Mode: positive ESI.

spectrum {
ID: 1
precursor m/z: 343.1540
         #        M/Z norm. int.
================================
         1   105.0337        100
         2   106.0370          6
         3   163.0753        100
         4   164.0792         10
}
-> [M+H]+ of C20H22O5; best candidate, uncertain: Di(propylene glycol) dibenzoate, CC(COCC(C)OC(=O)c1ccccc1)OC(=O)c1ccccc1. Class: Benzene and substituted derivatives. Confidence 0.61. It comes off at 0.1 min.
Peak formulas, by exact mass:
  m/z 105.0337 C7H5O+
  m/z 163.0753 C10H11O2+
Candidates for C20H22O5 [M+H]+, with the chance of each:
  Di(propylene glycol) dibenzoate, CC(COCC(C)OC(=O)c1ccccc1)OC(=O)c1ccccc1 (0.61)
  2-(2-benzoyloxypropoxy)propyl benzoate, CC(COC(=O)c1ccccc1)OCC(C)OC(=O)c1ccccc1 (0.11)
  3-(3-benzoyloxypropoxy)propyl benzoate, O=C(OCCCOCCCOC(=O)c1ccccc1)c1ccccc1 (0.10)
  2-(1-benzoyloxypropan-2-yloxy)propyl benzoate, CC(COC(=O)c1ccccc1)OC(C)COC(=O)c1ccccc1 (0.09)
  something else (0.09)

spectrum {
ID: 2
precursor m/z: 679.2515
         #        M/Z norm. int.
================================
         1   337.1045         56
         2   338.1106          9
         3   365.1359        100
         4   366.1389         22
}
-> Candidate ion formulas, none certain: C29H43O18+ 0.21. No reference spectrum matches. It comes off at 0.1 min.

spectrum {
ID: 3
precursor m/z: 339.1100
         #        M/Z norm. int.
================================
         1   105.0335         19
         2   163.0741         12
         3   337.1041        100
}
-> [M+Na]+ of C18H18O5; best candidate, uncertain: Diethylene glycol dibenzoate, O=C(OCCOCCOC(=O)c1ccccc1)c1ccccc1. The selected precursor is its M+2 isotope peak. Confidence 0.58. It comes off at 0.2 min.

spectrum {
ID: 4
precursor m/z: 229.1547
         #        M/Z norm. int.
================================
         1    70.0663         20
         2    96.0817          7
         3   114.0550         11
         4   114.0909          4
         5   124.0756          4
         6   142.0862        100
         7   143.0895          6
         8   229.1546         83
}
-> [M]+ of C11H21N2O3; best candidate, uncertain: Tmap, CC(C(=O)N1CCCC1C(=O)[O-])[N+](C)(C)C. Confidence 0.68. It comes off at 0.3 min.
Peak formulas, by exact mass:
  m/z 70.0663 C4H8N+
  m/z 96.0817 C6H10N+
  m/z 114.0550 C5H8NO2+
  m/z 114.0909 C6H12NO+
  m/z 124.0756 C7H10NO+
  m/z 142.0862 C7H12NO2+ (C4H9NO lost)
  m/z 229.1546 precursor
Candidates, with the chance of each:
  Tmap, CC(C(=O)N1CCCC1C(=O)[O-])[N+](C)(C)C as [M]+ (0.68)
  C[N+](C)(C)CCC(=O)N1CCCC1C(=O)O as [M]+ (in silico) (0.03)
  something else (0.29)

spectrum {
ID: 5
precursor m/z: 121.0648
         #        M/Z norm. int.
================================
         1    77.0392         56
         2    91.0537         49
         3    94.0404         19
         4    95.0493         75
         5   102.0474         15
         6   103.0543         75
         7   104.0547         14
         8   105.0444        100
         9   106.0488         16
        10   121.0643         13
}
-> Composition C8H9O+; not identified further. Confidence 1.00. It comes off at 0.4 min.
Peak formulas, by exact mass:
  m/z 77.0392 C6H5+ (C2H4O lost)
  m/z 91.0537 C7H7+ (CH2O lost)
  m/z 95.0493 C6H7O+ (C2H2 lost)
  m/z 103.0543 C8H7+ (H2O lost)
  m/z 121.0643 precursor

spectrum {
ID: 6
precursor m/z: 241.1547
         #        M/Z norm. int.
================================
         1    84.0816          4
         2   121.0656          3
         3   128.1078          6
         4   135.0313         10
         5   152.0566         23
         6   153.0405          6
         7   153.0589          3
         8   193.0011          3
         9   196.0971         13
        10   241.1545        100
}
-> Composition C12H21N2O3+; not identified further. This scan alone may not settle the call. It comes off at 0.4 min.

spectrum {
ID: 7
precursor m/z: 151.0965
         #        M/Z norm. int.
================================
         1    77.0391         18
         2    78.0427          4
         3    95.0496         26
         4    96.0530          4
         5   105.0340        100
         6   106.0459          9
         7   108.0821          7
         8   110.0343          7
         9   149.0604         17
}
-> Composition C6H15O4+; not identified further. Much of the strong signal is not assigned to this ion. It comes off at 0.5 min.

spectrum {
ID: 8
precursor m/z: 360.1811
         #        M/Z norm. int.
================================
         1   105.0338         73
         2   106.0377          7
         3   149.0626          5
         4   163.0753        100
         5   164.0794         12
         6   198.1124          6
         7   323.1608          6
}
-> [M+NH4]+ of C20H22O5; best candidate, uncertain: Di(propylene glycol) dibenzoate, CC(COCC(C)OC(=O)c1ccccc1)OC(=O)c1ccccc1. Class: Benzene and substituted derivatives. Confidence 0.62. It comes off at 0.6 min.
Peak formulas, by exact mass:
  m/z 105.0338 C7H5O+
  m/z 163.0753 C10H11O2+
  m/z 198.1124 C10H16NO3+
Candidates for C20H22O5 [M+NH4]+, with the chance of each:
  Di(propylene glycol) dibenzoate, CC(COCC(C)OC(=O)c1ccccc1)OC(=O)c1ccccc1 (0.62)
  2-(2-benzoyloxypropoxy)propyl benzoate, CC(COC(=O)c1ccccc1)OCC(C)OC(=O)c1ccccc1 (0.14)
  2-(1-benzoyloxypropan-2-yloxy)propyl benzoate, CC(COC(=O)c1ccccc1)OC(C)COC(=O)c1ccccc1 (0.06)
  3-(3-benzoyloxypropoxy)propyl benzoate, O=C(OCCCOCCCOC(=O)c1ccccc1)c1ccccc1 (0.04)
  something else (0.14)

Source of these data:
Sample origin: Homo sapiens
MS platform: maXis
Preparation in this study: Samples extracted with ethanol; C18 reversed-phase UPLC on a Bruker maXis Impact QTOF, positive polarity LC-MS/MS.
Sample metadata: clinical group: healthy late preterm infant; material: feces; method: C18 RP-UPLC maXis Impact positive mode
